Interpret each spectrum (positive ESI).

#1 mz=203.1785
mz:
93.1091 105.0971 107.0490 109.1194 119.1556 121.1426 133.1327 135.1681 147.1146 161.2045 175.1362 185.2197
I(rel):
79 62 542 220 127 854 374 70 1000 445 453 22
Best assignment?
Ion formula probably C15H23+. This scan alone may not settle the call. Some main peaks are unassigned, so the spectrum may be mixed. Eluted at 28.7 min.

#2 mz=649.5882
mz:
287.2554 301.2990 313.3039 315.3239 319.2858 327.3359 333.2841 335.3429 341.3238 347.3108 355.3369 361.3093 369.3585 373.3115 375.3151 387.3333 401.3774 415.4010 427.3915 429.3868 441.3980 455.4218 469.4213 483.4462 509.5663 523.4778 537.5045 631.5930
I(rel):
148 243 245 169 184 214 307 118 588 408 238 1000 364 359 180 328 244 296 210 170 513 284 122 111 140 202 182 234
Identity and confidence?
Ion formula probably C45H77O2+. This scan alone may not settle the call. Eluted at 28.7 min.

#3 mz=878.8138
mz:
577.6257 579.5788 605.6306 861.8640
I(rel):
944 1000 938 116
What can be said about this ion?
Ion formula probably C55H108NO6+. Eluted at 29.0 min.

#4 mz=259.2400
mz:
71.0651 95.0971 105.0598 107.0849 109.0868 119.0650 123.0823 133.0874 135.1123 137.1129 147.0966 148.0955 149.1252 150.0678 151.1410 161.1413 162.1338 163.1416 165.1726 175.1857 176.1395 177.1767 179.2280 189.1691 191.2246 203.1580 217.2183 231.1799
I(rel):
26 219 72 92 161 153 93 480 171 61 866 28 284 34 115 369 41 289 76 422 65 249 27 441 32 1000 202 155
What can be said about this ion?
By mass alone: 107.0849 C8H11+. Eluted at 28.7 min.

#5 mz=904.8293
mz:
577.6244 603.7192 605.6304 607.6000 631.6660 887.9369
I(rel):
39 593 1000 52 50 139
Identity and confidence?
Ion formula probably C57H110NO6+. Eluted at 28.9 min.

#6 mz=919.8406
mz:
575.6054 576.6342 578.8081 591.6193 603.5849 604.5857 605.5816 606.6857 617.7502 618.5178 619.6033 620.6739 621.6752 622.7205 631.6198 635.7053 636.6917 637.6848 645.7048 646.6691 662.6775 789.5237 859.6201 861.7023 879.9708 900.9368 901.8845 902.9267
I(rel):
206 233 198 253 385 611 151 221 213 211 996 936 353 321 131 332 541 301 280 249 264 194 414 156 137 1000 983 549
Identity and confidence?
Ion formula probably C57H111N2O6+. This ion alone may not settle the call. Eluted at 28.9 min.

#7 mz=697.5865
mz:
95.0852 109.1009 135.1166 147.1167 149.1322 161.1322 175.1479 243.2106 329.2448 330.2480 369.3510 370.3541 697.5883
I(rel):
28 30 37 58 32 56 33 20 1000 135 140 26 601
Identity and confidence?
C47H78NaO2+; most likely C47H78O2 as [M+Na]+. No structure assigned. Likely class: Steroids and steroid derivatives. Estimated probability 0.94. Eluted at 28.8 min.
Fragment ions: m/z 697.5883 C47H78NaO2+ precursor | m/z 369.3510 C27H45+ | m/z 329.2448 C20H34NaO2+ | m/z 161.1322 C12H17+ | m/z 147.1167 C11H15+

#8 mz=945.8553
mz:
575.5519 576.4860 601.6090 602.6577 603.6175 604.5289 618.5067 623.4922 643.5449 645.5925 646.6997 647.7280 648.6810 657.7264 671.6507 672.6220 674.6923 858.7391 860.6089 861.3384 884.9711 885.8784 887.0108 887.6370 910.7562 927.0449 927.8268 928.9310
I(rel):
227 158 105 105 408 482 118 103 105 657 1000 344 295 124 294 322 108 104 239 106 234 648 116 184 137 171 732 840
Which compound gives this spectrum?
Ion formula probably C59H113N2O6+. This ion alone may not settle the call. Estimated probability 0.71. Eluted at 29.0 min.
Fragment ions: m/z 927.8268 C59H109NO6+• | m/z 671.6507 C42H87O5+ | m/z 657.7264 C47H93+ | m/z 645.5925 C41H77N2O3+ | m/z 618.5067 C38H68NO5+ | m/z 604.5289 C38H70NO4+ | m/z 603.6175 C40H79N2O+ | m/z 602.6577 C42H84N+ | m/z 576.4860 C35H64N2O4+• | m/z 575.5519 C37H71N2O2+

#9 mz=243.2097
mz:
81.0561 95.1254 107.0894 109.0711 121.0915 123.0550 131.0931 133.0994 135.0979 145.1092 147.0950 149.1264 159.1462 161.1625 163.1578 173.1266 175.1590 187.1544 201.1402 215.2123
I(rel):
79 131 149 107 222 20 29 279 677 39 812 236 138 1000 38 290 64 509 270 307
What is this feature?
The ion is C18H27+. This scan alone may not settle the call. Some main peaks are unassigned, so the spectrum may be mixed. Eluted at 28.7 min.

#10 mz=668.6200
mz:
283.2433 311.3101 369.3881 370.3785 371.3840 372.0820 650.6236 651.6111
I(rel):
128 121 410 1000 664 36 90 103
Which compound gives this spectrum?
Ion formula probably C41H82NO5+. This scan alone may not settle the call. Eluted at 28.6 min.

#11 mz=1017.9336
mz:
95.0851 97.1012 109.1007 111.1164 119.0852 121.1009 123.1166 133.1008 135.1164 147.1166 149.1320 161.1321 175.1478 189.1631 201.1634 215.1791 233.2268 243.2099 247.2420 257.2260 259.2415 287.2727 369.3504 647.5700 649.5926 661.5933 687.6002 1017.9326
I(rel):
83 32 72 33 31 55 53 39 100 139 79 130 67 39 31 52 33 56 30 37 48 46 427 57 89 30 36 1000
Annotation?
By mass alone: 161.1321 C12H17+, 149.1320 C11H17+, 147.1166 C11H15+, 135.1164 C10H15+, 133.1008 C10H13+, 123.1166 C9H15+, 121.1009 C9H13+, 119.0852 C9H11+, 111.1164 C8H15+, 109.1007 C8H13+, 97.1012 C7H13+, 95.0851 C7H11+. Eluted at 28.7 min.

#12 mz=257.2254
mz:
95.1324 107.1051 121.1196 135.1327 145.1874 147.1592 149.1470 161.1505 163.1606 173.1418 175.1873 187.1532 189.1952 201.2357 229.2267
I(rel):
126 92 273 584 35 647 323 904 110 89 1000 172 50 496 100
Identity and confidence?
The ion is C19H29+. This scan alone may not settle the call. Some main peaks are unassigned, so the spectrum may be mixed. Eluted at 28.7 min.

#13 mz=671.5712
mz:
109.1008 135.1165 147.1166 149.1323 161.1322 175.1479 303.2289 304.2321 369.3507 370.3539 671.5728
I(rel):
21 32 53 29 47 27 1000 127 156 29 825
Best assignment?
A weak lead: CE 18:2, C45H76O2, [M+Na]+. Estimated probability 0.58. Eluted at 28.7 min.
Fragment ions: m/z 671.5728 C45H76NaO2+ precursor | m/z 369.3507 C27H45+ | m/z 303.2289 C18H32NaO2+ | m/z 161.1322 C12H17+ | m/z 147.1166 C11H15+

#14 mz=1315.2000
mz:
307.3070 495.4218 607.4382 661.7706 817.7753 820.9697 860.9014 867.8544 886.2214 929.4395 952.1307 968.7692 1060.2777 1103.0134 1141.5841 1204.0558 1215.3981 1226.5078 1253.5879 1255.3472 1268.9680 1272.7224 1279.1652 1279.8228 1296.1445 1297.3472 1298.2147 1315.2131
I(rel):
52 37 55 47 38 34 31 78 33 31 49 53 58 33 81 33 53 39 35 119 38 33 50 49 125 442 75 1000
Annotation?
The ion is C90H156NO4+. This ion alone may not settle the call. Eluted at 28.8 min.

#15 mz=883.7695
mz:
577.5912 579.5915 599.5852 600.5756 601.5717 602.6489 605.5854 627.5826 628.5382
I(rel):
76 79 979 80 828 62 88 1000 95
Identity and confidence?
The ion is C55H104NaO6+. This scan alone may not settle the call. Eluted at 29.0 min.

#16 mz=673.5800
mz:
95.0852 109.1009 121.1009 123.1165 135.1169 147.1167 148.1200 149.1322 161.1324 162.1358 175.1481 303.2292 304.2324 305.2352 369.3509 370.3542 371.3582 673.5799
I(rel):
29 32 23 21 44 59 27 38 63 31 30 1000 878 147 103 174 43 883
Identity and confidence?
Ion formula probably C45H76NaO2+. The selected precursor is its M+2 isotope peak. Eluted at 28.8 min.

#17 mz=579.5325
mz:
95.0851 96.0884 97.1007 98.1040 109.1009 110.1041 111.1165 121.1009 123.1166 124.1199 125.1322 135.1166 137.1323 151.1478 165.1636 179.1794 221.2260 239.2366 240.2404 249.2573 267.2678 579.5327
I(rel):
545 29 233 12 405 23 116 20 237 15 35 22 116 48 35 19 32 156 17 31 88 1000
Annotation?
Ion formula probably C37H71O4+. Eluted at 28.9 min.
Fragment ions: m/z 579.5327 C37H71O4+ precursor | m/z 267.2678 C18H35O+ | m/z 249.2573 C18H33+ | m/z 239.2366 C16H31O+ | m/z 221.2260 C16H29+ | m/z 165.1636 C12H21+ | m/z 151.1478 C11H19+ | m/z 137.1323 C10H17+ | m/z 125.1322 C9H17+ | m/z 123.1166 C9H15+ | m/z 111.1165 C8H15+ | m/z 109.1009 C8H13+ | m/z 97.1007 C7H13+ | m/z 95.0851 C7H11+

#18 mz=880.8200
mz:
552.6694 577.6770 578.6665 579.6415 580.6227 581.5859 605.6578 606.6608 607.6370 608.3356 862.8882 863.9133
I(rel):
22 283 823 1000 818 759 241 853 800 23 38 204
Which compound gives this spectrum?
Ion formula probably C55H108NO6+. The selected precursor is its M+2 isotope peak. Eluted at 28.9 min.

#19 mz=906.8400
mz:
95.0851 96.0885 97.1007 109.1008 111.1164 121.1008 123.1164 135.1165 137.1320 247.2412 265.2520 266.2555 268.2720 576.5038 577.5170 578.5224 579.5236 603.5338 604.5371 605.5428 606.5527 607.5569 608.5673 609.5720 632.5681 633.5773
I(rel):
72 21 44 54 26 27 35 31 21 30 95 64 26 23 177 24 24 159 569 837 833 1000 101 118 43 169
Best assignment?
Ion formula probably C57H110NO6+. The selected precursor is its M+2 isotope peak. Eluted at 29.0 min.

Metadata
Instrument: LTQ Velos ETD
Preparation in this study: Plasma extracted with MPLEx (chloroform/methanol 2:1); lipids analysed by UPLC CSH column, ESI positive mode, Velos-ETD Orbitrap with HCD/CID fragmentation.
Method: LC-MS/MS lipidomics, positive mode
Run type: pooled QC
Title: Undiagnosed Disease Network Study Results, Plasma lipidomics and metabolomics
